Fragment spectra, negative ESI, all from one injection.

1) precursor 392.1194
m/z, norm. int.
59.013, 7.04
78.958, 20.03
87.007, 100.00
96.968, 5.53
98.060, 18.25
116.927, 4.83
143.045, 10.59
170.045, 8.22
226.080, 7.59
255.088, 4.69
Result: Likely formula C15H23NO11 ([M-H]-, ion C15H22NO11-). Confidence 0.83.
Assigned peaks: 170.045 C7H8NO4-; 98.060 C5H8NO-; 87.007 C3H3O3-; 59.013 C2H3O2-
Possible structures for C15H23NO11 [M-H]- (probability): CC(=O)NC1C(O)CC(O)(C(=O)O)OC1C(O)C(COC(C)=O)OC(C)=O, p=0.08; CC(=O)NC1C(O)CC(O)(C(=O)O)OC1C(OC(C)=O)C(O)COC(C)=O, p=0.07; not listed, p=0.85

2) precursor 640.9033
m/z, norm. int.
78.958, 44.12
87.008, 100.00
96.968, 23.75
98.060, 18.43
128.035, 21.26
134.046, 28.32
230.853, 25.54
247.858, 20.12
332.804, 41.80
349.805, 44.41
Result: Likely inorganic or metal-containing ion. Confidence 0.80.

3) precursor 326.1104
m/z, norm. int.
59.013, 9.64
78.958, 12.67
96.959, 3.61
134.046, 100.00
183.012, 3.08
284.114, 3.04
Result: Fragments with one fitting formula: 59.013 C2H3O2-.

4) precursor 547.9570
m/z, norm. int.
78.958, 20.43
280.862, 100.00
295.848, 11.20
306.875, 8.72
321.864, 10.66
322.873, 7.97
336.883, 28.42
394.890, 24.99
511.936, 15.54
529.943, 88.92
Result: Likely inorganic or metal-containing ion. Confidence 0.80.

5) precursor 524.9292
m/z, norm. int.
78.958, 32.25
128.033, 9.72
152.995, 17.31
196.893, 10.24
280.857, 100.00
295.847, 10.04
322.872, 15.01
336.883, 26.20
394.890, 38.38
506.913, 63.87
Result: Likely inorganic or metal-containing ion. Confidence 0.80.

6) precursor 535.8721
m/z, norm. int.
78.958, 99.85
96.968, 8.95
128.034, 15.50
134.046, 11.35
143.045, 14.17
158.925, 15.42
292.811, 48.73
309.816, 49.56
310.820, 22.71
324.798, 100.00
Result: Likely inorganic or metal-containing ion. Confidence 0.80.

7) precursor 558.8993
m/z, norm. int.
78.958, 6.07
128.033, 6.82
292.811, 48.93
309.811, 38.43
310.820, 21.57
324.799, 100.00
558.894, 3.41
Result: Likely inorganic or metal-containing ion. Confidence 0.80.

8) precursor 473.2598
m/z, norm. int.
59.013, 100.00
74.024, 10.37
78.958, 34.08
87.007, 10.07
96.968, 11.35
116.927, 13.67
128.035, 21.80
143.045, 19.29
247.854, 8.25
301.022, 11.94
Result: Fragments with one fitting formula: 143.045 C5H7N2O3-, 128.035 C5H6NO3-, 87.007 C3H3O3-, 74.024 C2H4NO2-, 59.013 C2H3O2-.

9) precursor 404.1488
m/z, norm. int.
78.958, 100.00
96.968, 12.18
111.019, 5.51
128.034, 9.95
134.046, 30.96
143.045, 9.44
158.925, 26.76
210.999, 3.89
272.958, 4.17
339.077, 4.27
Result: Fragments with one fitting formula: 143.045 C5H7N2O3-, 128.034 C5H6NO3-, 111.019 C4H3N2O2-.

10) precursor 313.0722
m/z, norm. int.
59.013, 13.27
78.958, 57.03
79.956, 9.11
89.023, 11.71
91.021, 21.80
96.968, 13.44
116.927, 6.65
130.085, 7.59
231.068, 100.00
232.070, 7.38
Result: Fragments with one fitting formula: 89.023 C3H5O3-, 59.013 C2H3O2-.

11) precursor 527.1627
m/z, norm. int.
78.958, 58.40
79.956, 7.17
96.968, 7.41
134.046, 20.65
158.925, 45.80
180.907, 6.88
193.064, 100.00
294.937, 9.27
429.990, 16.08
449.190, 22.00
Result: Fragments with one fitting formula: 134.046 C5H4N5-. Possible markers: 134.046 (deprotonated adenine).

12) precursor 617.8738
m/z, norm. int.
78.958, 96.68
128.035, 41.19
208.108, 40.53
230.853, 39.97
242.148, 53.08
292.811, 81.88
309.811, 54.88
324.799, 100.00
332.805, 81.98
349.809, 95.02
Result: Likely inorganic or metal-containing ion. Confidence 0.80.

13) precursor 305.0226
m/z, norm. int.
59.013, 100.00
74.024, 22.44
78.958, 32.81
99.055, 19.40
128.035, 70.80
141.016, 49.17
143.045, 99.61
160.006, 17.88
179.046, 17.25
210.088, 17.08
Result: Fragments with one fitting formula: 99.055 C4H7N2O-, 74.024 C2H4NO2-, 59.013 C2H3O2-. Possible markers: 74.024 (glycinate). Formula candidates: C13H9N2O5S-, score 0.08.

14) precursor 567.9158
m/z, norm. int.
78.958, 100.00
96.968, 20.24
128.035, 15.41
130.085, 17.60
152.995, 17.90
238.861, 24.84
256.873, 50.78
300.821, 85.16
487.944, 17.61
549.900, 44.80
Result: Likely inorganic or metal-containing ion. Confidence 0.80.

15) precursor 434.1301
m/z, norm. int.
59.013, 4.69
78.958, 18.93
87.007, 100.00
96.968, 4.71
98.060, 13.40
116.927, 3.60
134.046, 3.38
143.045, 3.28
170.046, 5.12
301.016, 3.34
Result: Ion formula probably C17H24NO12-. Confidence 0.68.
Assigned peaks: 98.060 C5H8NO-; 87.007 C3H3O3-; 59.013 C2H3O2-

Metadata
Species named by the depositors: Rattus norvegicus
Instrument: Thermo Q Exactive HF-X Orbitrap
Method: negative ion mode, reversed phase HSS T3
Sample metadata: material: Rat H9C2 cell line; chromatography: Reversed phase; ACQUITY UPLC HSS T3 (100 x 2.1mm,1.8um)
Title: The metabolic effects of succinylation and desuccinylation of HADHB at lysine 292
